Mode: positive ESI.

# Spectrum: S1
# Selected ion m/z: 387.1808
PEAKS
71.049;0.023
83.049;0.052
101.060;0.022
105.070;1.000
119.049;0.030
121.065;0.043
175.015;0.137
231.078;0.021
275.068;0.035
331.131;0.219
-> C22H27O6+; most likely C22H26O6 as [M+H]+. No structure assigned. Confidence 0.77. Retention time: 6.7 min.
Ranked candidates for C22H26O6 [M+H]+: Cc1ccc(C2OC3COC(c4ccc(C)cc4)OC3C(C(O)CO)O2)cc1 (51%); Cc1ccc(C2OCC(C(O)C(O)C3COC(c4ccc(C)cc4)O3)O2)cc1 (5%); none of these (44%)
Peak assignments: m/z 121.065 C8H9O+; m/z 105.070 C8H9+; m/z 83.049 C5H7O+

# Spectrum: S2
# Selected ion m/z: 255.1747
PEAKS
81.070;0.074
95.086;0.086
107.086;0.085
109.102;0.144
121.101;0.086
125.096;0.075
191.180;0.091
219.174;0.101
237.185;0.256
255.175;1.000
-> The ion is C18H23O+. Confidence 0.93. Retention time: 6.7 min.
Peak assignments: m/z 255.175 C18H23O+ (precursor); m/z 125.096 C8H13O+; m/z 121.101 C9H13+; m/z 109.102 C8H13+; m/z 107.086 C8H11+; m/z 95.086 C7H11+; m/z 81.070 C6H9+

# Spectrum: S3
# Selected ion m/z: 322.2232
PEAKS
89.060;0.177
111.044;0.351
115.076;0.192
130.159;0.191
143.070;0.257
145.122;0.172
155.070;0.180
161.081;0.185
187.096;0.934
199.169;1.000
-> Tentatively 6-oxo-6-[2-(2-pentoxyethoxy)ethoxy]hexanoic acid, CCCCCOCCOCCOC(=O)CCCCC(=O)O or a related isomer (C15H28O6, [M+NH4]+). Confidence 0.52. Retention time: 6.7 min.
Peak assignments: m/z 199.169 C12H23O2+; m/z 161.081 C7H13O4+; m/z 155.070 C8H11O3+; m/z 145.122 C8H17O2+; m/z 143.070 C7H11O3+; m/z 115.076 C6H11O2+; m/z 111.044 C6H7O2+; m/z 89.060 C4H9O2+

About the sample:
Study organism: Cyanobacteria
Instrument: Q Exactive
Preparation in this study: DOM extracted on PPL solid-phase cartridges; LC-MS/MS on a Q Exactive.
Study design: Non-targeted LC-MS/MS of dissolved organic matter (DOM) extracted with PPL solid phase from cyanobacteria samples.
Material: dissolved organic matter PPL extract
Extract: PPL solid phase extraction
Study: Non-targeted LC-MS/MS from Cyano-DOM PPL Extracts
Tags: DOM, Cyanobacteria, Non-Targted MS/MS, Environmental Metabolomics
